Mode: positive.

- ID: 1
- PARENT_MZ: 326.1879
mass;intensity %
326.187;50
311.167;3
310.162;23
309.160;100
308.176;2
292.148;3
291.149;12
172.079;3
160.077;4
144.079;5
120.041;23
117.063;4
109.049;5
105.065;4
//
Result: Best ion formula, uncertain: C19H24N3O2+. (p = 0.67). Eluted at 10.9 min.
Peaks: 326.187 C19H24N3O2+ precursor; 309.160 C19H21N2O2+; 291.149 C19H19N2O+

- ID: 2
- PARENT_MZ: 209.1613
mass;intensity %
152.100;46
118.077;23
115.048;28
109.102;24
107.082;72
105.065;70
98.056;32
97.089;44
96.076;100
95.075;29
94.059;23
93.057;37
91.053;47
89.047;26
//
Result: No confident formula. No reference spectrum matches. Eluted at 11.1 min.

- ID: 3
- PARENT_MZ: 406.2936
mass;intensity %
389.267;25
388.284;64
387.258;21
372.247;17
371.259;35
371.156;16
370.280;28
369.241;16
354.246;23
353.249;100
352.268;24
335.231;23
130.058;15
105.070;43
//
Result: Best ion formula, uncertain: C24H40NO4+. (p = 0.71). Eluted at 10.7 min.
Peaks: 389.267 C24H37O4+; 388.284 C24H38NO3+; 371.259 C24H35O3+; 354.246 C23H32NO2+; 353.249 C24H33O2+; 352.268 C24H34NO+; 105.070 C8H9+

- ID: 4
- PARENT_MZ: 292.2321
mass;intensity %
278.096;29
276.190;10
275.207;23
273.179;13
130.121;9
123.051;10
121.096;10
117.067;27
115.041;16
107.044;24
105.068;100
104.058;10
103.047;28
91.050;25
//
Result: Neutral losses: NH3 to 275.207. By mass alone: 121.096 C4H13N2O2+. Candidate ion formulas, none certain: C12H30N5O3+ (score 0.14, explains 78%). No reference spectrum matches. Eluted at 10.8 min.

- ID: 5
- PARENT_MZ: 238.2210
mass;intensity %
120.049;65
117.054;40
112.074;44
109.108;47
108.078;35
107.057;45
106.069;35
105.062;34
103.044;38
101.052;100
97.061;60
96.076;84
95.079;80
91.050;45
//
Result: No confident formula. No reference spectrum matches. Eluted at 10.7 min.

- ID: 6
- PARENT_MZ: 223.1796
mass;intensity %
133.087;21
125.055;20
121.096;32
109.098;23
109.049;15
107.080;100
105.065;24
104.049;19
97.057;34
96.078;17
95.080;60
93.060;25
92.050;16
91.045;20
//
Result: No confident formula. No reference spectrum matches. Eluted at 10.9 min.

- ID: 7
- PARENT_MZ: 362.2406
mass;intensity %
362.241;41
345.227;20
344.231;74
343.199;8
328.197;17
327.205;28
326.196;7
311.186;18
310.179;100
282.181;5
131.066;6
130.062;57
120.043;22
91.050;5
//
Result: Neutral losses: H2O to 344.231, H2O + NH3 to 327.205. No confident formula. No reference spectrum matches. Eluted at 11.0 min.

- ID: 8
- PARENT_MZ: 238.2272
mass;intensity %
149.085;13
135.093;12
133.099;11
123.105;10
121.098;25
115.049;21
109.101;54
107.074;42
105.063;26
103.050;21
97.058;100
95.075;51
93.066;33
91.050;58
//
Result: No confident formula. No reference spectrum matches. Eluted at 11.0 min.

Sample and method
The study covers: Salinispora, Pseudomonas stutzeri, Pseudomonas plecoglossicida, Bacillus velezensis
Mass spectrometer: micrOTOF-Q II
Preparation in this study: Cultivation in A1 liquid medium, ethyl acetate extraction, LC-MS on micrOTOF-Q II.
Sample: material: culture extract; extract: ethyl acetate; medium: A1 liquid medium
Data set: Dataset Creation from GNPS Molcular Networking - LOTE03
